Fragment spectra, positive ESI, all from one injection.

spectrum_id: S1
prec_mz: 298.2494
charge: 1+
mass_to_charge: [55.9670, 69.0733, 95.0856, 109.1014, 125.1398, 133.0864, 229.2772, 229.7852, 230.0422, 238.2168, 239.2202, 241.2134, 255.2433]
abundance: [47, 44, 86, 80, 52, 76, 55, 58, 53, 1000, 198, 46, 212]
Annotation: Neutral losses: HNCO to 255.2433. By mass alone: 109.1014 C8H13+, 95.0856 C7H11+. Candidate ion formulas, none certain: C16H32N3O2+, score 0.34. RT = 3.7 min

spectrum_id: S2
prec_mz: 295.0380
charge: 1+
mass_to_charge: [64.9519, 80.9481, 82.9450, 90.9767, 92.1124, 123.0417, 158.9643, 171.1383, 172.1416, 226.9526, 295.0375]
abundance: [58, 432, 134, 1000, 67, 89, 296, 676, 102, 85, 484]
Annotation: Reads as inorganic or metal-containing ion. (p = 0.65). RT = 4.2 min

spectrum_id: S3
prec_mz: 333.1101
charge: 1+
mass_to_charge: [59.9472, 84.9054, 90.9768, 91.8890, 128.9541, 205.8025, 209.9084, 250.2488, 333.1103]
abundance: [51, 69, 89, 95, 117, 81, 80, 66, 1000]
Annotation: Ion formula C19H18NaO4+; adduct and structure open. Another ion of the same compound would help confirm this. RT = 4.3 min

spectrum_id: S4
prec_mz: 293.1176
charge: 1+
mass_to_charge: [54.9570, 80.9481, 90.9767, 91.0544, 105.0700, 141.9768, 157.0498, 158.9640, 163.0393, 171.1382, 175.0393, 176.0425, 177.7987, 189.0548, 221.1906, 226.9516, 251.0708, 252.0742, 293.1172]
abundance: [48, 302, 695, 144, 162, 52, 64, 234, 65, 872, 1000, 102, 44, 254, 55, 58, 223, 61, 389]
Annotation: Ion formula C19H17O3+; adduct and structure open. Another ion of the same compound would help confirm this. Much of the strong signal is not assigned to this ion. RT = 4.3 min

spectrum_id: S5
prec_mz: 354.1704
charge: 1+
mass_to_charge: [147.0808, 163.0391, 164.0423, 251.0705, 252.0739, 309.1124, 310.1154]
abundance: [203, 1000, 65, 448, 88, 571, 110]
assignment: ["C10H11O+", "C9H7O3+", null, "C16H11O3+", null, "C19H17O4+ (loss of C2H7N)", null]
Annotation: Ion formula probably C21H24NO4+. (p = 0.74). RT = 4.5 min

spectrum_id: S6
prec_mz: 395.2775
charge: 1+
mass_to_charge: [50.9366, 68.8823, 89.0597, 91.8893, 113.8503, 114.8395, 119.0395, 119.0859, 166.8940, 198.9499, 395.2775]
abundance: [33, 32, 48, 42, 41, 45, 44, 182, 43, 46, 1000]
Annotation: By mass alone: 119.0859 C9H11+, 89.0597 C4H9O2+. Commonly read as 89.0597 (polyethylene glycol unit), though other structures fit. RT = 5.6 min
